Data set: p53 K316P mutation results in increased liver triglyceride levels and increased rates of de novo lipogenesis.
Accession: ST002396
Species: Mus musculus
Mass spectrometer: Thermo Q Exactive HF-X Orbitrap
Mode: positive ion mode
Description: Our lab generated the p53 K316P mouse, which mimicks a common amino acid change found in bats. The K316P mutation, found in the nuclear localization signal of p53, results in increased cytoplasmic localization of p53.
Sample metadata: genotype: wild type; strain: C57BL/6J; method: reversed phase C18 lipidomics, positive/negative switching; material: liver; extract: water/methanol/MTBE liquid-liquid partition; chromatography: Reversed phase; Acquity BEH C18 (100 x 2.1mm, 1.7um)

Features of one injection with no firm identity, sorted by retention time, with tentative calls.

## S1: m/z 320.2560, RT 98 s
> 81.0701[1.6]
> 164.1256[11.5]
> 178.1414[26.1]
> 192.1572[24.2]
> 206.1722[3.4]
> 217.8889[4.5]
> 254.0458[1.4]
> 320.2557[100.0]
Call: The ion is C18H35NNaO2+. This ion alone may not settle the call. The spectrum may be mixed.

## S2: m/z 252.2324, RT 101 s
> 67.0549[20.9] <C5H7+>
> 69.0706[24.8] <C5H9+>
> 81.0705[40.7] <C6H9+>
> 83.0862[24.2] <C6H11+>
> 95.0860[50.4] <C7H11+>
> 97.1018[18.8] <C7H13+>
> 109.1016[36.8] <C8H13+>
> 121.1015[20.1] <C9H13+>
> 123.1171[23.7] <C9H15+>
> 133.1013[18.6] <C10H13+>
> 137.1326[20.4] <C10H17+>
> 217.1953[72.4] <C16H25+>
> 235.2058[59.5] <C16H27O+>
> 252.2330[100.0] <precursor>
Call: A weak lead: FA 16:2 amide, C16H29NO, [M+H]+.

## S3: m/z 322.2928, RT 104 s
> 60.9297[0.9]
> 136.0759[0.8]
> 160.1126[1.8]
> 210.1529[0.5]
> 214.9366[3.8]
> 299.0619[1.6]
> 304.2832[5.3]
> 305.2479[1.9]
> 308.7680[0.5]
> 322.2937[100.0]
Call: Precursor loses H2O to 304.2832. Formula: undetermined. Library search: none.

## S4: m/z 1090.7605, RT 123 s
> 100.1127[60.0] <C6H14N+>
> 114.0918[51.1] <C6H12NO+>
> 142.0865[97.5] <C7H12NO2+>
> 156.1024[63.1] <C8H14NO2+>
> 199.1444[70.8] <C10H19N2O2+>
> 214.9601[41.4]
> 224.1645[100.0] <C13H22NO2+>
> 270.1809[26.5]
> 298.2123[39.9]
> 323.2328[27.1]
> 341.2188[26.6]
> 397.2802[28.1]
> 425.3137[48.1]
> 694.4874[30.9]
Call: Likely formula C55H99N11O11 ([M+H]+, ion C55H100N11O11+).
Structure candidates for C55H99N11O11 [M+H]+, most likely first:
CCC1NC(=O)CN(C)C(=O)C(C(C)C)N(C)C(=O)C(CC(C)C)N(C)C(=O)C(CC(C)C)N(C)C(=O)C(C)NC(=O)C(C)NC(=O)C(CC(C)C)N(C)C(=O)C(C(C)C)NC(=O)C(CC(C)C)N(C)C(=O)CN(C)C1=O 0.17
not listed 0.83

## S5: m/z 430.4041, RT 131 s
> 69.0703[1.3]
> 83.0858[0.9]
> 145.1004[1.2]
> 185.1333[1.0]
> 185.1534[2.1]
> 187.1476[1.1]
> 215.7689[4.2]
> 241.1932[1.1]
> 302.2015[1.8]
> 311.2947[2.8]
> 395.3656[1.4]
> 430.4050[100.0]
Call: Fragments with one fitting formula: 83.0858 C6H11+, 69.0703 C5H9+. Formula: undetermined. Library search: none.

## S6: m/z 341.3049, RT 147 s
> 57.0706[64.1] <C4H9+>
> 69.0704[35.8] <C5H9+>
> 71.0861[58.9] <C5H11+>
> 81.0703[43.8] <C6H9+>
> 83.0859[52.6] <C6H11+>
> 85.1015[29.8] <C6H13+>
> 95.0857[51.1] <C7H11+>
> 97.1013[44.6] <C7H13+>
> 109.1017[43.7] <C8H13+>
> 215.7675[45.4]
> 245.2260[29.2]
> 282.2498[38.3]
> 299.2576[61.0]
> 341.3055[100.0] <precursor>
Call: Likely formula C21H40O3 ([M+H]+, ion C21H41O3+).

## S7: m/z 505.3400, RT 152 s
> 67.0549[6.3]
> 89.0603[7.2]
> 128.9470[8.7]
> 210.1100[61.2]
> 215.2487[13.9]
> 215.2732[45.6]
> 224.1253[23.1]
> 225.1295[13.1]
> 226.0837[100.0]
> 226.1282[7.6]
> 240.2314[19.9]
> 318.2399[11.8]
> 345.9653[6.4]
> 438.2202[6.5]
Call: Fragments with one fitting formula: 89.0603 C4H9O2+, 67.0549 C5H7+. Formula: undetermined. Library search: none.

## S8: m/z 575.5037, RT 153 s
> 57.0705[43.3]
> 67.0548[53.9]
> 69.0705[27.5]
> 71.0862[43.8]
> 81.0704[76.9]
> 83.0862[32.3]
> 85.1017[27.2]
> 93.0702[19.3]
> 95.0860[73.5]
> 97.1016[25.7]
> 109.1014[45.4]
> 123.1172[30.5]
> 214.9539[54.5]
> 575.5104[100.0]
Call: Fragments with one fitting formula: 123.1172 C9H15+, 109.1014 C8H13+, 97.1016 C7H13+, 95.0860 C7H11+, 93.0702 C7H9+, 85.1017 C6H13+, 83.0862 C6H11+, 81.0704 C6H9+, 71.0862 C5H11+, 69.0705 C5H9+, 67.0548 C5H7+, 57.0705 C4H9+. Formula: undetermined. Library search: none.
